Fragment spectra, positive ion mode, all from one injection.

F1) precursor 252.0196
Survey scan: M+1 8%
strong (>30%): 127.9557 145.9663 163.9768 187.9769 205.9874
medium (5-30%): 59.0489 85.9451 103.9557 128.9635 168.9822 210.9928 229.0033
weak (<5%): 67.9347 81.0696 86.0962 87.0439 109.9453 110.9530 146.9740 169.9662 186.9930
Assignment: Likely inorganic or metal-containing ion. Estimated probability 0.80. Retention time: 1.2 min. Collision energy 35.

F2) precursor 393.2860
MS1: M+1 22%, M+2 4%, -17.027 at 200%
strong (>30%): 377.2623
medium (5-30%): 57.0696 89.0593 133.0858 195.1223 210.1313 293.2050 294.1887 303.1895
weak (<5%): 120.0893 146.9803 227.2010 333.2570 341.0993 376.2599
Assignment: Tentative composition C21H37N4O3+. Some main peaks are unassigned, so the spectrum may be mixed. Retention time: 1.0 min. Collision energy 35.

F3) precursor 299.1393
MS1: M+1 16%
strong (>30%): 299.1388 [C17H19N2O3+ precursor]
medium (5-30%): 65.0383 [C5H5+] 94.0647 [C6H8N+] 108.0440 [C6H6NO+] 120.0805 [C8H10N+] 134.0595 [C8H8NO+] 195.1038 [C14H13N+•] 197.1069 [C13H13N2+] 198.1149 [C13H14N2+•] 211.0862 [C13H11N2O+ (loss of C4H8O2)] 211.1226 [C14H15N2+ (loss of C3H4O3)] 212.1304 [C14H16N2+•] 225.1021 [C14H13N2O+ (loss of C3H6O2)] 239.1175 [C15H15N2O+ (loss of C2H4O2)] 240.1254 [C15H16N2O+•] 257.1284 [C15H17N2O2+ (loss of C2H2O)] 258.1653 271.1441 [C16H19N2O2+ (loss of CO)] 284.1153 [C16H16N2O3+•]
weak (<5%): 183.0916 [C12H11N2+] 194.0959 [C14H12N+] 198.0218
Assignment: Ion C17H19N2O3+, likely [M+H]+ of C17H18N2O3; structure open. Estimated probability 0.77. Retention time: 1.1 min. Collision energy 35.

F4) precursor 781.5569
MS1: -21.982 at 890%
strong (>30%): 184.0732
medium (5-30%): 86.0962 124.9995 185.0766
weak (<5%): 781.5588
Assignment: [M+H]+ of PC 36:5, C44H78NO8P. The selected precursor is its M+1 isotope peak. Estimated probability 0.93. Retention time: 1.2 min. Collision energy 35.

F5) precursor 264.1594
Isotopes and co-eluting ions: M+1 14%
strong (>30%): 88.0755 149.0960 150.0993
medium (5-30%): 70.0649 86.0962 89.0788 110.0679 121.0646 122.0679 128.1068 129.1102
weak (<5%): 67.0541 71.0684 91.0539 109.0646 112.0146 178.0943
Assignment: Ion C15H22NO3+, likely [M+H]+ of C15H21NO3; structure open. Some main peaks are unassigned, so the spectrum may be mixed. Retention time: 1.2 min. Collision energy 35.

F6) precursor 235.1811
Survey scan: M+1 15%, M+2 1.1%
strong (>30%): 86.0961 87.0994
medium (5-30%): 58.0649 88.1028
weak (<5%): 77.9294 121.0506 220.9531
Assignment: Ion C14H23N2O+, likely [M+H]+ of C14H22N2O; structure open. Some main peaks are unassigned, so the spectrum may be mixed. Retention time: 1.1 min. Collision energy 35.

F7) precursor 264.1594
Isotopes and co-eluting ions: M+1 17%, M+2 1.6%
strong (>30%): 88.0755 [C4H10NO+] 149.0960 [C10H13O+] 150.0993
medium (5-30%): 70.0649 [C4H8N+] 89.0788 109.0645 [C7H9O+] 110.0679 121.0646 [C8H9O+] 122.0679 128.1068 [C7H14NO+] 129.1102
weak (<5%): 71.0682 81.0696 91.0541 92.0575 178.0942
Assignment: Ion C15H22NO3+, likely [M+H]+ of C15H21NO3; structure open. Estimated probability 0.96. Retention time: 1.3 min. Collision energy 35.
Ranked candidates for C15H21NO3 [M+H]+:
  1-(4-methoxyphenyl)-2-methyl-2-morpholin-4-ylpropan-1-one, COc1ccc(C(=O)C(C)(C)N2CCOCC2)cc1 0.27
  1-(3-methoxyphenyl)-2-methyl-2-morpholin-4-ylpropan-1-one, COc1cccc(C(=O)C(C)(C)N2CCOCC2)c1 0.05
  2-(4-methoxyphenyl)-2-methyl-1-morpholin-4-ylpropan-1-one, COc1ccc(C(C)(C)C(=O)N2CCOCC2)cc1 0.04
  none of these 0.64

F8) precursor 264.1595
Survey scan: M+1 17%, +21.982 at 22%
strong (>30%): 55.0540 [C4H7+] 57.0697 [C4H9+] 67.0540 [C5H7+] 69.0696 [C5H9+] 81.0696 [C6H9+] 83.0853 [C6H11+] 88.0754 [C4H10NO+] 93.0697 [C7H9+] 95.0853 [C7H11+] 97.1009 [C7H13+] 109.1009 [C8H13+] 121.1009 [C9H13+] 135.1166 [C10H15+] 149.0959 [C10H13O+] 150.0993
medium (5-30%): 79.0540 [C6H7+] 89.0788 107.0853 [C8H11+] 121.0645 [C8H9O+] 122.0680 128.1068 [C7H14NO+] 129.1101
Assignment: Ion C15H22NO3+, likely [M+H]+ of C15H21NO3; structure open. This scan alone may not settle the call. Estimated probability 0.89. Retention time: 1.0 min. Collision energy 35.
Ranked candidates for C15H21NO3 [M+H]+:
  1-(4-methoxyphenyl)-2-methyl-2-morpholin-4-ylpropan-1-one, COc1ccc(C(=O)C(C)(C)N2CCOCC2)cc1 0.22
  1-(3-methoxyphenyl)-2-methyl-2-morpholin-4-ylpropan-1-one, COc1cccc(C(=O)C(C)(C)N2CCOCC2)c1 0.04
  2-(4-methoxyphenyl)-2-methyl-1-morpholin-4-ylpropan-1-one, COc1ccc(C(C)(C)C(=O)N2CCOCC2)cc1 0.03
  none of these 0.71

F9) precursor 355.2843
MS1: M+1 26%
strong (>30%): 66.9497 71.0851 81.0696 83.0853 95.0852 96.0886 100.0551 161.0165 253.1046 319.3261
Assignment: Ion formula C21H39O4+; adduct and structure open. This scan alone may not settle the call. Some main peaks are unassigned, so the spectrum may be mixed. Retention time: 1.0 min. Collision energy 35.

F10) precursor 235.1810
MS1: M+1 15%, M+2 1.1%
strong (>30%): 86.0961 [C5H12N+] 87.0995
medium (5-30%): 88.1029 89.0376 [C7H5+] 121.1124 170.9139
Assignment: Ion C14H23N2O+, likely [M+H]+ of C14H22N2O; structure open. Estimated probability 0.76. Retention time: 1.2 min. Collision energy 35.

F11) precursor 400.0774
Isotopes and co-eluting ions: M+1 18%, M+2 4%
strong (>30%): 92.0491 [C6H6N+] 93.0524 122.0597 [C7H8NO+] 152.0703 153.0737
medium (5-30%): 66.0417 67.0540 [C5H7+] 92.9545 105.0696 [C8H9+] 119.0850 [C9H11+] 123.0631 127.0352 138.0545 [C7H8NO2+] 139.0582 140.0701 [C7H10NO2+] 168.0652 169.0683 183.2054 185.0513 231.8730 337.1172 354.6912
Assignment: Tentatively COc1ccnc(CS(=O)(=O)c2nc3ccc(OC(F)F)cc3[nH]2)c1OC or a related isomer (C16H15F2N3O5S, [M+H]+). Estimated probability 0.52. Retention time: 1.0 min. Collision energy 35.
Ranked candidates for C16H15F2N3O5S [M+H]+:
  COc1ccnc(CS(=O)(=O)c2nc3ccc(OC(F)F)cc3[nH]2)c1OC 0.40
  COc1ccnc(CS(=O)(=O)c2nc3ccccc3n2OC(F)F)c1OC 0.04
  none of these 0.56

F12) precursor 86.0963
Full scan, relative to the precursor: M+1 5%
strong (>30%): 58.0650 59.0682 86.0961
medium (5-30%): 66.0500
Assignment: Ion formula C5H12N+; adduct and structure open. May be an in-source fragment. Retention time: 1.1 min. Collision energy 35.

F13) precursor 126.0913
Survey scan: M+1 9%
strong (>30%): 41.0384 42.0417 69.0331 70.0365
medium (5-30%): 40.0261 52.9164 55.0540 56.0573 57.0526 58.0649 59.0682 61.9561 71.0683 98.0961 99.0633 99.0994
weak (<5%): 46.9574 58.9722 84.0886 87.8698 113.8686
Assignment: Ion formula C7H12NO+; adduct and structure open. May be an in-source fragment. Some main peaks are unassigned, so the spectrum may be mixed. Retention time: 1.2 min. Collision energy 35.

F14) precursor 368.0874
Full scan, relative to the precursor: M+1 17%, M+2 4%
strong (>30%): 92.0491 [C6H6N+] 93.0525 122.0596 [C7H8NO+] 152.0702 [C8H10NO2+] 153.0735
medium (5-30%): 65.0384 [C5H5+] 66.0417 123.0630 138.0547 140.0702 [C7H10NO2+] 141.0735 [C8H13S+] 184.0423 185.0455 [C11H7NO2+•] 186.0550
weak (<5%): 81.0697 [C6H9+] 89.9089 111.8694 139.0579 157.0486 157.8205 193.0968 194.1002
Assignment: Likely Pantoprazole sulfide, COc1ccnc(CSc2nc3ccc(OC(F)F)cc3[nH]2)c1OC or a close isomer (C16H15F2N3O3S, [M+H]+). Estimated probability 0.89. Retention time: 1.0 min. Collision energy 35.
Ranked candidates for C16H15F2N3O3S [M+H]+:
  Pantoprazole sulfide, COc1ccnc(CSc2nc3ccc(OC(F)F)cc3[nH]2)c1OC 0.38
  none of these 0.62

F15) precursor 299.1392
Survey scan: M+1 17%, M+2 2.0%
strong (>30%): 55.0540 [C4H7+] 57.0696 [C4H9+] 67.0540 [C5H7+] 69.0695 [C5H9+] 71.0853 [C5H11+] 81.0696 [C6H9+] 82.0731 83.0853 [C6H11+] 93.0518 95.0853 [C7H11+] 109.1012 [C8H13+] 148.1004 150.8182 204.9647 212.1267 226.1048 272.1464
medium (5-30%): 54.9938 61.0374
Assignment: Ion C17H19N2O3+, likely [M+H]+ of C17H18N2O3; structure open. This scan alone may not settle the call. Estimated probability 0.75. Retention time: 1.0 min. Collision energy 35.

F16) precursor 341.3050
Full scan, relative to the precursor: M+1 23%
strong (>30%): 57.0696 [C4H9+] 71.0852 [C5H11+]
medium (5-30%): 55.0541 [C4H7+] 57.0333 [C3H5O+] 58.0729 61.9573 67.0539 [C5H7+] 69.0696 [C5H9+] 81.0696 [C6H9+] 82.0728 83.0851 [C6H11+] 85.1008 [C6H13+] 95.0851 [C7H11+] 96.0884 97.1009 [C7H13+] 103.0751 [C5H11O2+] 109.1007 [C8H13+] 110.1037 137.8343 264.1746 279.0282
Assignment: Likely the lipid MG 18:0 (C21H42O4, [M+H-H2O]+). Estimated probability 0.89. Retention time: 1.0 min. Collision energy 35.

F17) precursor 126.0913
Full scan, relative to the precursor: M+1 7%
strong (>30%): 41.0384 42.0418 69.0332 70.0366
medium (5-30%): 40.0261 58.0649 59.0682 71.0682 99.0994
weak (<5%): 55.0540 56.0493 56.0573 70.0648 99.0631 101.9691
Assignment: Ion formula C7H12NO+; adduct and structure open. May be an in-source fragment. Some main peaks are unassigned, so the spectrum may be mixed. Retention time: 1.1 min. Collision energy 35.

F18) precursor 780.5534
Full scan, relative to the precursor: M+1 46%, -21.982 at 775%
strong (>30%): 184.0732
medium (5-30%): 86.0962 [C5H12N+] 124.9996
weak (<5%): 780.5520 [C42H80NNaO8P+ precursor]
Assignment: Tentative composition C42H80NNaO8P+. Class: Glycerophospholipids. This ion alone may not settle the call. Estimated probability 0.88. Retention time: 1.1 min. Collision energy 35.

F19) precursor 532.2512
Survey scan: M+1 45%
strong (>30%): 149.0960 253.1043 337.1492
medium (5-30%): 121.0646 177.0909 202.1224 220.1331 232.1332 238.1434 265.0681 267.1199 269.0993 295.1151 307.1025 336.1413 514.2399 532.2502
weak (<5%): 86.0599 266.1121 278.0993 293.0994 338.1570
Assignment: Losses from the precursor: H2O to 514.2399. Tentative formulas, best first: C26H39NNaO9+ (96% of fragment height). If right, neutral C26H39NO9, [M+Na]+. Under C26H39NNaO9+: assigned ions: 514.2399 C26H37NNaO8+, 338.1570 C15H25NNaO6+, 336.1413 C15H23NNaO6+, 295.1151 C13H20NaO6+, 293.0994 C13H18NaO6+, 278.0993 C12H17NNaO5+, 269.0993 C11H18NaO6+, 267.1199 C12H20NaO5+, 265.0681 C11H14NaO6+, 253.1043 C11H18NaO5+, 238.1434 C13H20NO3+, 232.1332 C14H18NO2+, 220.1331 C13H18NO2+, 202.1224 C13H16NO+, 177.0909 C11H13O2+, 149.0960 C10H13O+, 121.0646 C8H9O+, 86.0599 C4H8NO+. Retention time: 1.2 min. Collision energy 35.

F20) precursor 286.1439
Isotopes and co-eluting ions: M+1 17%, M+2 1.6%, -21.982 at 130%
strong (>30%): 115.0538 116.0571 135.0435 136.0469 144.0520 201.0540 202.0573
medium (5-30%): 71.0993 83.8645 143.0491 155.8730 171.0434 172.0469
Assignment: Ion formula C17H20NO3+; adduct and structure open. Some main peaks are unassigned, so the spectrum may be mixed. Retention time: 1.0 min. Collision energy 35.

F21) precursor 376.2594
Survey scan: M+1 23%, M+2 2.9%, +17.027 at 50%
strong (>30%): 57.0696 [C4H9+]
medium (5-30%): 58.0730 67.0539 [C5H7+] 69.0695 [C5H9+] 71.0852 [C5H11+] 81.0695 [C6H9+] 85.1008 [C6H13+] 95.0852 [C7H11+] 96.0884 97.1009 [C7H13+] 109.1008 [C8H13+] 126.0548 [C6H8NO2+] 209.1280 [C11H17N2O2+] 210.1315 219.1320 276.1783 293.2057 294.1895 303.1894 342.3078
weak (<5%): 55.0540 [C4H7+] 275.1748 [C16H23N2O2+]
Assignment: Tentative composition C21H34N3O3+. This ion alone may not settle the call. Estimated probability 0.71. Retention time: 1.0 min. Collision energy 35.

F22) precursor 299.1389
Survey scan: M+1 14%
strong (>30%): 65.0383 [C5H5+] 108.0441 [C6H6NO+] 134.0598 [C8H8NO+] 198.0218
medium (5-30%): 59.0602 [C2H7N2+] 85.0758 [C4H9N2+] 92.0492 [C6H6N+] 93.0332 [C6H5O+] 103.0863 [C4H11N2O+] 156.0111 162.0659
weak (<5%): 68.0494 89.0595 99.0438 [C5H7O2+] 150.0548 198.1103 212.1262 213.1341 226.1056 240.1220 256.0751 272.1479
Assignment: Tentative composition C17H19N2O3+. This scan alone may not settle the call. Estimated probability 0.85. Retention time: 1.2 min. Collision energy 35.

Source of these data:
Organism or sample type: Homo sapiens
MS platform: Thermo Orbitrap Fusion Lumos Tribrid
Study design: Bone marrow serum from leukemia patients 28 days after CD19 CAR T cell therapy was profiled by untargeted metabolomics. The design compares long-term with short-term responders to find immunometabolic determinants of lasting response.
Sample: time: day 28 after CAR T infusion; treatment: CD19 CAR T cell therapy; clinical group: leukemia, long-term responder to CD19 CAR T therapy; material: bone marrow serum; method: HILIC positive
Title: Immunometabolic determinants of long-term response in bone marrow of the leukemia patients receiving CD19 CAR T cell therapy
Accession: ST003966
